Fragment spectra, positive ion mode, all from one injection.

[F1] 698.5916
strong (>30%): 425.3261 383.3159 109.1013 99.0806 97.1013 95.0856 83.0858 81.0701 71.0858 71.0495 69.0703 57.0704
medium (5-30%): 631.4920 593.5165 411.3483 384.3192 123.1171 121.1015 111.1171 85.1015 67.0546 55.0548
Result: Best ion formula, uncertain: C41H80NO7+. Estimated probability 0.71. It comes off at 663 s.
Annotated peaks: 55.0548 C4H7+; 57.0704 C4H9+; 67.0546 C5H7+; 69.0703 C5H9+; 71.0495 C4H7O+; 71.0858 C5H11+; 81.0701 C6H9+; 83.0858 C6H11+; 85.1015 C6H13+; 95.0856 C7H11+; 97.1013 C7H13+; 99.0806 C6H11O+; 109.1013 C8H13+; 111.1171 C8H15+; 121.1015 C9H13+; 123.1171 C9H15+; 383.3159 C23H43O4+; 411.3483 C25H47O4+; 425.3261 C25H45O5+

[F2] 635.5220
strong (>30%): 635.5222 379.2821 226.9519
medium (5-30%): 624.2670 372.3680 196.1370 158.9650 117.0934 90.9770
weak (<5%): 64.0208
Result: Likely inorganic or metal-containing ion. Estimated probability 0.80. It comes off at 658 s.

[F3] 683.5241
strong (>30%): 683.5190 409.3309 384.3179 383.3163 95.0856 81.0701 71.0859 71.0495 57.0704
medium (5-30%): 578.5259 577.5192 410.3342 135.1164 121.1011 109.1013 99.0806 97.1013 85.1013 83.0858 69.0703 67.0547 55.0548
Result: Formula candidates: C43H71O6+ (90% of fragment height). The first would be C43H70O6 as [M+H]+. If C43H71O6+: fragments: 409.3309 C25H45O4+, 383.3163 C23H43O4+, 135.1164 C10H15+, 121.1011 C9H13+, 109.1013 C8H13+, 99.0806 C6H11O+, 97.1013 C7H13+, 95.0856 C7H11+, 85.1013 C6H13+, 83.0858 C6H11+, 81.0701 C6H9+, 71.0859 C5H11+, 71.0495 C4H7O+, 69.0703 C5H9+, 67.0547 C5H7+, 57.0704 C4H9+, 55.0548 C4H7+. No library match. It comes off at 668 s.

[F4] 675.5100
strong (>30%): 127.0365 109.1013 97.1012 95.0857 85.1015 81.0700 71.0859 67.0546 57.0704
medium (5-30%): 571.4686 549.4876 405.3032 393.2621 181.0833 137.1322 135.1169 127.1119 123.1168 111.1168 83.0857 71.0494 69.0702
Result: Small ions: 137.1322 C10H17+, 135.1169 C10H15+, 127.1119 C8H15O+, 123.1168 C9H15+, 111.1168 C8H15+, 109.1013 C8H13+, 97.1012 C7H13+, 95.0857 C7H11+, 85.1015 C6H13+, 83.0857 C6H11+, 81.0700 C6H9+, 71.0859 C5H11+, 71.0494 C4H7O+, 69.0702 C5H9+, 67.0546 C5H7+, 57.0704 C4H9+. No formula scored well. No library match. It comes off at 654 s.

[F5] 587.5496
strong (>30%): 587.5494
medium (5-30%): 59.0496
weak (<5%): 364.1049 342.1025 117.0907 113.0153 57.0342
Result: Tentatively N-[2-(hexadecanoylamino)ethyl]octadecanamide, CCCCCCCCCCCCCCCCCC(=O)NCCNC(=O)CCCCCCCCCCCCCCC or a related isomer (C36H72N2O2, [M+Na]+). Another ion of the same compound would help confirm this. Estimated probability 0.68. It comes off at 627 s.
Annotated peaks: 57.0342 C3H5O+; 59.0496 C3H7O+; 117.0907 C6H13O2+; 587.5494 C36H72N2NaO2+ (precursor)

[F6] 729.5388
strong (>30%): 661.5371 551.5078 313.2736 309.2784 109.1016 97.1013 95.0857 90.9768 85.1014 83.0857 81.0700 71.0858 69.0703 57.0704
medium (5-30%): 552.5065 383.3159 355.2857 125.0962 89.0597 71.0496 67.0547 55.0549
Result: Small ions: 125.0962 C8H13O+, 109.1016 C8H13+, 97.1013 C7H13+, 95.0857 C7H11+, 89.0597 C4H9O2+, 85.1014 C6H13+, 83.0857 C6H11+, 81.0700 C6H9+, 71.0858 C5H11+, 71.0496 C4H7O+, 69.0703 C5H9+, 67.0547 C5H7+, 57.0704 C4H9+, 55.0549 C4H7+. No formula scored well. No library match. It comes off at 655 s.

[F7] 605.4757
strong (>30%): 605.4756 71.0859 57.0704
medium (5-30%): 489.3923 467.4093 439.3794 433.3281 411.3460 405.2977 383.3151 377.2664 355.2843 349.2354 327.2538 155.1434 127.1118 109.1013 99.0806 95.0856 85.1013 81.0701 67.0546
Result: Best ion formula, uncertain: C35H66NaO6+. It comes off at 660 s.
Annotated peaks: 57.0704 C4H9+; 67.0546 C5H7+; 71.0859 C5H11+; 81.0701 C6H9+; 85.1013 C6H13+; 95.0856 C7H11+; 99.0806 C6H11O+; 109.1013 C8H13+; 127.1118 C8H15O+; 155.1434 C10H19O+; 327.2538 C19H35O4+; 349.2354 C19H34NaO4+; 355.2843 C21H39O4+; 377.2664 C21H38NaO4+; 405.2977 C23H42NaO4+; 433.3281 C25H46NaO4+; 439.3794 C27H51O4+; 489.3923 C29H54NaO4+; 605.4756 C35H66NaO6+ (precursor)

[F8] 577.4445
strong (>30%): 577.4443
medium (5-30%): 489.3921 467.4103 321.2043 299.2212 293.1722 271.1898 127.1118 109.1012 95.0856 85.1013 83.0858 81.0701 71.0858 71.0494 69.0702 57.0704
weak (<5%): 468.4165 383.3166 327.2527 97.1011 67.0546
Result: Best ion formula, uncertain: C33H62NaO6+. It comes off at 640 s.
Annotated peaks: 57.0704 C4H9+; 67.0546 C5H7+; 69.0702 C5H9+; 71.0494 C4H7O+; 71.0858 C5H11+; 81.0701 C6H9+; 83.0858 C6H11+; 85.1013 C6H13+; 95.0856 C7H11+; 97.1011 C7H13+; 109.1012 C8H13+; 127.1118 C8H15O+; 271.1898 C15H27O4+; 293.1722 C15H26NaO4+; 299.2212 C17H31O4+; 321.2043 C17H30NaO4+; 327.2527 C19H35O4+; 383.3166 C23H43O4+; 467.4103 C29H55O4+; 577.4443 C33H62NaO6+ (precursor)

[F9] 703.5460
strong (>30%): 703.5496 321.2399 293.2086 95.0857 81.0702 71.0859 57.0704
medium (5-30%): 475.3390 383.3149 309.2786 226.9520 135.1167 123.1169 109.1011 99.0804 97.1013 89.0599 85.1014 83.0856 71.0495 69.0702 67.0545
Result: Best ion formula, uncertain: C41H76NaO7+. It comes off at 657 s.
Annotated peaks: 57.0704 C4H9+; 67.0545 C5H7+; 69.0702 C5H9+; 71.0495 C4H7O+; 71.0859 C5H11+; 81.0702 C6H9+; 83.0856 C6H11+; 85.1014 C6H13+; 95.0857 C7H11+; 97.1013 C7H13+; 99.0804 C6H11O+; 109.1011 C8H13+; 123.1169 C9H15+; 135.1167 C10H15+; 293.2086 C16H30NaO3+; 309.2786 C20H37O2+; 321.2399 C18H34NaO3+; 475.3390 C27H48NaO5+; 703.5496 C41H76NaO7+ (precursor)

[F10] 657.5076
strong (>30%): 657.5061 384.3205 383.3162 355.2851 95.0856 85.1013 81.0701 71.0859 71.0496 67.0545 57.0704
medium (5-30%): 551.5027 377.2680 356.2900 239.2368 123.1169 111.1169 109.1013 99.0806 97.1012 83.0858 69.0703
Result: Best ion formula, uncertain: C39H70NaO6+. It comes off at 664 s.
Annotated peaks: 57.0704 C4H9+; 67.0545 C5H7+; 69.0703 C5H9+; 71.0496 C4H7O+; 71.0859 C5H11+; 81.0701 C6H9+; 83.0858 C6H11+; 85.1013 C6H13+; 95.0856 C7H11+; 97.1012 C7H13+; 99.0806 C6H11O+; 109.1013 C8H13+; 111.1169 C8H15+; 123.1169 C9H15+; 239.2368 C16H31O+; 355.2851 C21H39O4+; 383.3162 C23H43O4+; 657.5061 C39H70NaO6+ (precursor)

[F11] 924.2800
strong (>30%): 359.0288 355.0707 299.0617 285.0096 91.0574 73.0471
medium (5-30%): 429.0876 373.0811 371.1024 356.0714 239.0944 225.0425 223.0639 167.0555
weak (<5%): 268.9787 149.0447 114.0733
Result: Likely siloxane background ion. Estimated probability 0.95. It comes off at 633 s.

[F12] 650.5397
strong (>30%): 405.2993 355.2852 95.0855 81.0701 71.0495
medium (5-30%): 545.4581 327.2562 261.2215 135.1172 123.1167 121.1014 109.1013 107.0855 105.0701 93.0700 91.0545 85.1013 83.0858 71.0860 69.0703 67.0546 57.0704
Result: Small ions: 135.1172 C10H15+, 123.1167 C9H15+, 121.1014 C9H13+, 109.1013 C8H13+, 107.0855 C8H11+, 105.0701 C8H9+, 95.0855 C7H11+, 93.0700 C7H9+, 91.0545 C7H7+, 85.1013 C6H13+, 83.0858 C6H11+, 81.0701 C6H9+, 71.0860 C5H11+, 71.0495 C4H7O+, 69.0703 C5H9+, 67.0546 C5H7+, 57.0704 C4H9+. No formula scored well. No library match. It comes off at 648 s.

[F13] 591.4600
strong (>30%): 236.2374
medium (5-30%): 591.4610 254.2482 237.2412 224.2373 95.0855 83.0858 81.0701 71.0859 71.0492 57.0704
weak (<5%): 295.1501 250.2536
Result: Ion formula C34H64NaO6+; adduct and structure open. This scan alone may not settle the call. Much of the strong signal is not assigned to this ion. It comes off at 647 s.

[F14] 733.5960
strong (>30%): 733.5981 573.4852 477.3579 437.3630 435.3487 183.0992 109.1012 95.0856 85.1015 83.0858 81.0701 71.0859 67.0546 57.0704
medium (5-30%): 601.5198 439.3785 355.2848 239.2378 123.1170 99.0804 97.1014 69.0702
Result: Small ions: 123.1170 C9H15+, 109.1012 C8H13+, 99.0804 C6H11O+, 97.1014 C7H13+, 95.0856 C7H11+, 85.1015 C6H13+, 83.0858 C6H11+, 81.0701 C6H9+, 71.0859 C5H11+, 69.0702 C5H9+, 67.0546 C5H7+, 57.0704 C4H9+. No formula scored well. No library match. It comes off at 656 s.

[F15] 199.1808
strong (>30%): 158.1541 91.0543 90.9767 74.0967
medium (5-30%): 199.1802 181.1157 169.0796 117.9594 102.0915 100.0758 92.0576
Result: Best ion formula, uncertain: C11H23N2O+. Estimated probability 0.61. It comes off at 637 s.
Annotated peaks: 74.0967 C4H12N+; 91.0543 C7H7+; 100.0758 C5H10NO+; 102.0915 C5H12NO+; 158.1541 C9H20NO+; 199.1802 C11H23N2O+ (precursor)

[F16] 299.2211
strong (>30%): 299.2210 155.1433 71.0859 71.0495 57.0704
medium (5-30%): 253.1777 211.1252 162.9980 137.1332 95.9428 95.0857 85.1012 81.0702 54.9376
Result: Best ion formula, uncertain: C17H31O4+. It comes off at 637 s.
Annotated peaks: 57.0704 C4H9+; 71.0495 C4H7O+; 71.0859 C5H11+; 81.0702 C6H9+; 85.1012 C6H13+; 95.0857 C7H11+; 137.1332 C10H17+; 155.1433 C10H19O+; 299.2210 C17H31O4+ (precursor)

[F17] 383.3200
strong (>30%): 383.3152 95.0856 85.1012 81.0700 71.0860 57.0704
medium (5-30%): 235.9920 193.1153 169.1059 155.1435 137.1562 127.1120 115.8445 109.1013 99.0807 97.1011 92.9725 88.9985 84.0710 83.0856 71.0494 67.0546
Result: Small ions: 155.1435 C10H19O+, 127.1120 C8H15O+, 109.1013 C8H13+, 99.0807 C6H11O+, 97.1011 C7H13+, 95.0856 C7H11+, 85.1012 C6H13+, 83.0856 C6H11+, 81.0700 C6H9+, 71.0860 C5H11+, 71.0494 C4H7O+, 67.0546 C5H7+, 57.0704 C4H9+. No formula scored well. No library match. It comes off at 624 s.

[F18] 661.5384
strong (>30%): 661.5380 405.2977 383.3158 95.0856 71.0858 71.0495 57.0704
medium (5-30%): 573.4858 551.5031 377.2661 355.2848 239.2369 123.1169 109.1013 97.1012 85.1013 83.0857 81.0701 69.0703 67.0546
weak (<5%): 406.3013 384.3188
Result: C39H74NaO6+; most likely C39H74O6 as [M+Na]+. No structure assigned. Estimated probability 0.97. It comes off at 648 s.
Annotated peaks: 57.0704 C4H9+; 67.0546 C5H7+; 69.0703 C5H9+; 71.0495 C4H7O+; 71.0858 C5H11+; 81.0701 C6H9+; 83.0857 C6H11+; 85.1013 C6H13+; 95.0856 C7H11+; 97.1012 C7H13+; 109.1013 C8H13+; 123.1169 C9H15+; 239.2369 C16H31O+; 355.2848 C21H39O4+; 377.2661 C21H38NaO4+; 383.3158 C23H43O4+; 405.2977 C23H42NaO4+; 661.5380 C39H74NaO6+ (precursor)

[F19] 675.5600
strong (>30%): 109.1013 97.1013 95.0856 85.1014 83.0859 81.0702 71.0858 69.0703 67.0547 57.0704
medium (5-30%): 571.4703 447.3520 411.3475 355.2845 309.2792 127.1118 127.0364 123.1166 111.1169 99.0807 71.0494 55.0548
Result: Small ions: 127.1118 C8H15O+, 123.1166 C9H15+, 111.1169 C8H15+, 109.1013 C8H13+, 99.0807 C6H11O+, 97.1013 C7H13+, 95.0856 C7H11+, 85.1014 C6H13+, 83.0859 C6H11+, 81.0702 C6H9+, 71.0858 C5H11+, 71.0494 C4H7O+, 69.0703 C5H9+, 67.0547 C5H7+, 57.0704 C4H9+, 55.0548 C4H7+. No formula scored well. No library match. It comes off at 656 s.

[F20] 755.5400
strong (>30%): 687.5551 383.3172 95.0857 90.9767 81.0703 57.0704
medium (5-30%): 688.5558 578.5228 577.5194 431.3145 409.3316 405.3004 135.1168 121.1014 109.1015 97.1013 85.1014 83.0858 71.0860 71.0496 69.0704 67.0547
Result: Small ions: 135.1168 C10H15+, 121.1014 C9H13+, 109.1015 C8H13+, 97.1013 C7H13+, 95.0857 C7H11+, 85.1014 C6H13+, 83.0858 C6H11+, 81.0703 C6H9+, 71.0860 C5H11+, 71.0496 C4H7O+, 69.0704 C5H9+, 67.0547 C5H7+, 57.0704 C4H9+. No formula scored well. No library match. It comes off at 653 s.

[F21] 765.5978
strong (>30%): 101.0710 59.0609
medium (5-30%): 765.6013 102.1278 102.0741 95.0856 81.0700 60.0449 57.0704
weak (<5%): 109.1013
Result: Small ions: 102.1278 C6H16N+, 101.0710 C4H9N2O+, 95.0856 C7H11+, 81.0700 C6H9+, 60.0449 C2H6NO+, 59.0609 C2H7N2+, 57.0704 C4H9+. No formula scored well. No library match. It comes off at 650 s.

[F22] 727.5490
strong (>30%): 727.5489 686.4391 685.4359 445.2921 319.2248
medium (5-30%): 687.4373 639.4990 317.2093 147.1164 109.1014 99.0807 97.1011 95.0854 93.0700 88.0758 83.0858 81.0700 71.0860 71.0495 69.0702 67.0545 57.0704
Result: Small ions: 147.1164 C11H15+, 109.1014 C8H13+, 99.0807 C6H11O+, 97.1011 C7H13+, 95.0854 C7H11+, 93.0700 C7H9+, 88.0758 C4H10NO+, 83.0858 C6H11+, 81.0700 C6H9+, 71.0860 C5H11+, 71.0495 C4H7O+, 69.0702 C5H9+, 67.0545 C5H7+, 57.0704 C4H9+. No formula scored well. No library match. It comes off at 643 s.

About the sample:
Organism: Escherichia coli
Mass spectrometer: Q Exactive
Preparation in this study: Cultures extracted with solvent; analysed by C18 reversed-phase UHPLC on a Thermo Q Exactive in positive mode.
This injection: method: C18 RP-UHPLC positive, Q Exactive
Dataset: cheese cultures - Jan 2018
Keywords: cheese, bacteria, fungi, untargeted
